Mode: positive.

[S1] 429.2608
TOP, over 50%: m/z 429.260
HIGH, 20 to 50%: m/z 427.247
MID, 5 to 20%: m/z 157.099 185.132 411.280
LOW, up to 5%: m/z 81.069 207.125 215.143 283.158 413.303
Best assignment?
Tentative composition C24H38NaO5+. This scan alone may not settle the call. Retention time: 3.1 min.

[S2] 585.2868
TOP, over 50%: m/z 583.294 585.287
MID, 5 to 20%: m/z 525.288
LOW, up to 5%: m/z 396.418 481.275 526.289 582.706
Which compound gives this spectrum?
Tentative composition C24H50KO13+. This ion alone may not settle the call. Retention time: 2.2 min.

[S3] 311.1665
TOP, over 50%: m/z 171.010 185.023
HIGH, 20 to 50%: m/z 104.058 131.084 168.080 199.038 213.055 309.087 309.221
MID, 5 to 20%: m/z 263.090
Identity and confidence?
Main product ions: 171.010 C7H7O3S+, 131.084 C10H11+. Tentative composition C17H27O3S+. Much of the strong signal is not assigned to this ion. Retention time: 2.9 min.

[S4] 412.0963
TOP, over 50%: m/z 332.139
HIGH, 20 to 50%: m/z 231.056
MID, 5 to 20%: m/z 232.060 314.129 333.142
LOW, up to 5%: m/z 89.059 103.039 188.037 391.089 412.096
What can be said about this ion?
Likely sulfociprofloxacin, O=C(O)c1cn(C2CC2)c2cc(N3CCN(S(=O)(=O)O)CC3)c(F)cc2c1=O (C17H18FN3O6S, [M+H]+). Class: Quinolines and derivatives. Retention time: 2.6 min.
Chance of each structure for C17H18FN3O6S [M+H]+: sulfociprofloxacin, O=C(O)c1cn(C2CC2)c2cc(N3CCN(S(=O)(=O)O)CC3)c(F)cc2c1=O (0.75); something else (0.25)

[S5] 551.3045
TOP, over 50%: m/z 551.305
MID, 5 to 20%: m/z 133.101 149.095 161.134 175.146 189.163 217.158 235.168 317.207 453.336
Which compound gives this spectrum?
Low-mass fragments fit 133.101 C10H13+. Retention time: 3.3 min.

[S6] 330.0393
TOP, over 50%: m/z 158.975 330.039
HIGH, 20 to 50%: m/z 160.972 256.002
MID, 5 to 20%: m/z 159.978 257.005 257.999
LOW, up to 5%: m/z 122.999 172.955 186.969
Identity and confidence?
Main product ions: 256.002 C10H8Cl2N3O+, 158.975 C7H5Cl2+. [M+H]+ of C13H13Cl2N3O3; best candidate, uncertain: OCC1COC(Cn2cncn2)(c2ccc(Cl)cc2Cl)O1. Class: Benzene and substituted derivatives. Retention time: 2.9 min.
Chance of each structure for C13H13Cl2N3O3 [M+H]+: OCC1COC(Cn2cncn2)(c2ccc(Cl)cc2Cl)O1 (0.70); CCOC(=O)C(O)(Cn1cncn1)c1ccc(Cl)cc1Cl (in silico) (0.03); something else (0.27)

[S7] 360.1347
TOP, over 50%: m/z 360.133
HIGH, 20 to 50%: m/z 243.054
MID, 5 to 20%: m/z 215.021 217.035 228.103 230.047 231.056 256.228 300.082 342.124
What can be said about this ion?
C18H19FN3O4+; most likely C18H18FN3O4 as [M+H]+. No structure assigned. Retention time: 2.8 min.
Chance of each structure for C18H18FN3O4 [M+H]+: O=CN1CCN(c2cc3c(cc2F)c(=O)c(C(=O)O)cn3C2CC2)CC1 (0.39); something else (0.61)

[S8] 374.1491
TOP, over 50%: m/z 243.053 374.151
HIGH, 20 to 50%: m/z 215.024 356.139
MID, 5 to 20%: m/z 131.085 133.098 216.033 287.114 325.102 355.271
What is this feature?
Candidate ion formulas, none certain: C20H25NO4P+ (66% of fragment height); C19H21FN3O4+ (70% of fragment height). Top candidate: [M+H]+ of C20H24NO4P. If C20H25NO4P+: main product ions: 356.139 C20H23NO3P+, 131.085 C10H11+. Precursor loses H2O to 356.139. Retention time: 2.9 min.

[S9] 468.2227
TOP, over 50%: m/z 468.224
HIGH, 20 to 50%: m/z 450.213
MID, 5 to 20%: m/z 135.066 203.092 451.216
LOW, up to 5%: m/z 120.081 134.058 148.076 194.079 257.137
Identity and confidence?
Tentative composition C24H30N5O5+. Retention time: 2.5 min.

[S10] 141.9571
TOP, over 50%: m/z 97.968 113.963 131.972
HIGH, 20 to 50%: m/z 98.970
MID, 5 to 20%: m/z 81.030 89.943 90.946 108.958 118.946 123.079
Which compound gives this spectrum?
Likely inorganic or metal-containing ion. Retention time: 1.4 min.

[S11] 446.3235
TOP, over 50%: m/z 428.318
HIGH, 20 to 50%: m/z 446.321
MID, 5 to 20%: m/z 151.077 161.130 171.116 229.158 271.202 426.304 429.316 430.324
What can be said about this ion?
Tentative composition C27H44NO4+. This scan alone may not settle the call. Retention time: 3.1 min.

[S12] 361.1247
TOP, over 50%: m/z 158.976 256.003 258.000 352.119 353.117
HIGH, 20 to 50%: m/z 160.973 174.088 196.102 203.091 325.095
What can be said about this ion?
Unassigned. Retention time: 3.3 min.

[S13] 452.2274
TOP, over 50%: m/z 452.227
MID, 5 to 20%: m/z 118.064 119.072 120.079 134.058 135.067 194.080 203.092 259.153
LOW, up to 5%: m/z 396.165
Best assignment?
Candidate ion formulas, none certain: C23H34NO8+ (97% of fragment height). Precursor loses C4H8 to 396.165. Low-mass fragments fit 118.064 C8H8N+. Retention time: 2.9 min.

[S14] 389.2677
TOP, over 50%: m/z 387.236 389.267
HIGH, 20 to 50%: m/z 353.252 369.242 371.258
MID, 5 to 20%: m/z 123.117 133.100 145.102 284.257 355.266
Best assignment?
Tentative composition C24H37O4+. Retention time: 3.0 min.

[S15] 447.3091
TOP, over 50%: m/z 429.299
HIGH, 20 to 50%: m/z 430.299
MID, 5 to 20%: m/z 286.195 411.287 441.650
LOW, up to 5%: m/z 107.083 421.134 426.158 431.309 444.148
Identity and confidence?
C27H43O5+; most likely C27H42O5 as [M+H]+. No structure assigned. Retention time: 3.5 min.
Chance of each structure for C27H42O5 [M+H]+: CC1CCC2(OC1)OC1CC3C4CCC5CC(O)CCC5(C)C4C(=O)C(O)C3(C)C1C2C (0.22); CC(CCC(=O)O)C1CCC2(C)C3C(=O)CC4C(C)(C)C(O)CCC4(C)C3C(=O)CC12C (0.12); Leontogenin, CC1CCC2(OC1)OC1CC3C4C(CCC3(C)C1C2C)C1(C)CCC(O)CC1(O)C4C=O (0.03); something else (0.63)

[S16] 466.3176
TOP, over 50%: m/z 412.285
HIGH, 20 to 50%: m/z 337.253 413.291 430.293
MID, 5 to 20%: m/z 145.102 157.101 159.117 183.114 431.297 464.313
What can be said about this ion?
Likely glycocholic acid, CC(CCC(=O)NCC(=O)O)C1CCC2C3C(O)CC4CC(O)CCC4(C)C3CC(O)C12C (C26H43NO6, [M+H]+). Retention time: 3.0 min.

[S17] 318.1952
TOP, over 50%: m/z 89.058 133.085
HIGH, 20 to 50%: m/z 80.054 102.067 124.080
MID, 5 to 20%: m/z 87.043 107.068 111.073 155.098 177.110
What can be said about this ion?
Low-mass fragments fit 107.068 C4H11O3+, 89.058 C4H9O2+, 87.043 C4H7O2+. Possible markers: 89.058 (polyethylene glycol unit). Retention time: 2.3 min.

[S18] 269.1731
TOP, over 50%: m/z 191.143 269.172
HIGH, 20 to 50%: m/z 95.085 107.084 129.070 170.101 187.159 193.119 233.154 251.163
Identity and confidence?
Composition C15H25O4+; not identified further. Retention time: 0.9 min.

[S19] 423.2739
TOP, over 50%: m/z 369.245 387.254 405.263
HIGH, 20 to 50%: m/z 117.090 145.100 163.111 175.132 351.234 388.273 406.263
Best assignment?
Composition C24H39O6+; not identified further. Retention time: 2.8 min.

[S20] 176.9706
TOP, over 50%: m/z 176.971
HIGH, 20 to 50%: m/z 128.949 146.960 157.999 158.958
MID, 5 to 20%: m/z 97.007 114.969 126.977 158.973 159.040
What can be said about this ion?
Fragment formulas: 146.960 H5O5P2+, 128.949 H3O4P2+, 114.969 H5O3P2+. Tentative composition CH7O6P2+. Retention time: 1.8 min.

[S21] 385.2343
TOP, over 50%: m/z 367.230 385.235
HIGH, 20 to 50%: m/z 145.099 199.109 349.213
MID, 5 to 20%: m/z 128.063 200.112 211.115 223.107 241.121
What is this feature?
Tentative composition C24H33O4+. This scan alone may not settle the call. Retention time: 2.9 min.

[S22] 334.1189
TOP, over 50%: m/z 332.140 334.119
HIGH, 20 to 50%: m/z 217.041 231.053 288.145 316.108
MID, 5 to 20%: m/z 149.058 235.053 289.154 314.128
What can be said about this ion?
Fragments: 316.108 C16H15FN3O3+, 149.058 C9H9O2+. Tentative composition C16H17FN3O4+. Retention time: 2.7 min.

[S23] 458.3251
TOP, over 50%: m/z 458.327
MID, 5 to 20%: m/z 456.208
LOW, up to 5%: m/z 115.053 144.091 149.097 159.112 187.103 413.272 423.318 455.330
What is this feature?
Low-mass fragments fit 115.053 C9H7+. Retention time: 3.1 min.

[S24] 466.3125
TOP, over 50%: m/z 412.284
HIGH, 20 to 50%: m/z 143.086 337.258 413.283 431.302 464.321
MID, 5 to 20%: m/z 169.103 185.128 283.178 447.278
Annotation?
[M+H]+ of C26H43NO6; a weak lead is glycocholic acid, CC(CCC(=O)NCC(=O)O)C1CCC2C3C(O)CC4CC(O)CCC4(C)C3CC(O)C12C or something close to it. Retention time: 3.1 min.

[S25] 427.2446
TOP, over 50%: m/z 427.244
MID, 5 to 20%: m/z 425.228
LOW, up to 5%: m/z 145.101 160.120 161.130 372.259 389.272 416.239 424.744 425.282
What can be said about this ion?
Low-mass fragments fit 145.101 C11H13+. Retention time: 3.2 min.

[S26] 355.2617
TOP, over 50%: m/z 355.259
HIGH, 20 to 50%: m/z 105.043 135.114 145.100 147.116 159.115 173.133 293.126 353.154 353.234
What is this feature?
Tentative composition C24H35O2+. Much of the strong signal is not assigned to this ion. Retention time: 2.9 min.

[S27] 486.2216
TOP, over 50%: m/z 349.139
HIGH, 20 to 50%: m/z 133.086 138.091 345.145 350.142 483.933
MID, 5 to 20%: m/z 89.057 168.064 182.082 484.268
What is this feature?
Candidate ion formulas, none certain: C25H32N3O7+ (82% of fragment height). Low-mass fragments fit 138.091 C8H12NO+. Retention time: 2.7 min.

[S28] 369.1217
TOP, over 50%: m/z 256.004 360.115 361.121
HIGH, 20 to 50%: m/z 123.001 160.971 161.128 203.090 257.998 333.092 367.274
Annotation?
Unknown. Retention time: 3.5 min.

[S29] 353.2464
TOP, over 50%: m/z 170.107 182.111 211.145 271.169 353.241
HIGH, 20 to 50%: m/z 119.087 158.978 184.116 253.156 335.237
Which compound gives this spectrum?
Unknown. Retention time: 3.4 min.

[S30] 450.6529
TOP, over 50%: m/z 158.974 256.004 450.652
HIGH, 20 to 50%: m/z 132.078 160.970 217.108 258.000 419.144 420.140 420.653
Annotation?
Unknown. Retention time: 3.5 min.

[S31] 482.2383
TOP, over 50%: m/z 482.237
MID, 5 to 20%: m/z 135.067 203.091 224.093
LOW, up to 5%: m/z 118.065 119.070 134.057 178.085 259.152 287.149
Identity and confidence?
Candidate ion formulas, none certain: C25H40NO4S2+ (100% of fragment height). Low-mass fragments fit 118.065 C8H8N+. Retention time: 2.8 min.

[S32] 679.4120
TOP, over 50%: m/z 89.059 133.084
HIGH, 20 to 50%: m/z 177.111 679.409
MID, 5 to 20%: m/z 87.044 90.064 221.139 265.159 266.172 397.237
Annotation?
Fragments: 397.237 C18H37O9+, 177.111 C8H17O4+, 133.084 C6H13O3+, 89.059 C4H9O2+, 87.044 C4H7O2+. [M+H]+ of C30H62O16; best candidate, uncertain: HO-PEG15-OH, OCCOCCOCCOCCOCCOCCOCCOCCOCCOCCOCCOCCOCCOCCOCCO. Class: Organooxygen compounds. Retention time: 2.5 min.
Chance of each structure for C30H62O16 [M+H]+: HO-PEG15-OH, OCCOCCOCCOCCOCCOCCOCCOCCOCCOCCOCCOCCOCCOCCOCCO (0.67); something else (0.33)

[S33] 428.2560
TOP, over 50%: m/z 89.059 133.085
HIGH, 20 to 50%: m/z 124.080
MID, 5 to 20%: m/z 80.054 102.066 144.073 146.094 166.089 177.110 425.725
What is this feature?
Low-mass fragments fit 89.059 C4H9O2+. Possible markers: 89.059 (polyethylene glycol unit). Retention time: 2.5 min.

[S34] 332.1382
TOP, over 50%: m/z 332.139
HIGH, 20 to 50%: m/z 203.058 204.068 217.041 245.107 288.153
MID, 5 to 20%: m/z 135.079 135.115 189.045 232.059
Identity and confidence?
C17H19FN3O3+; most likely C17H18FN3O3 as [M+H]+. No structure assigned. Class: Quinolines and derivatives. Retention time: 2.7 min.

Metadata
Organism: Homo sapiens
Instrument: maXis
This injection: method: maXis QTOF LC-MS
Study: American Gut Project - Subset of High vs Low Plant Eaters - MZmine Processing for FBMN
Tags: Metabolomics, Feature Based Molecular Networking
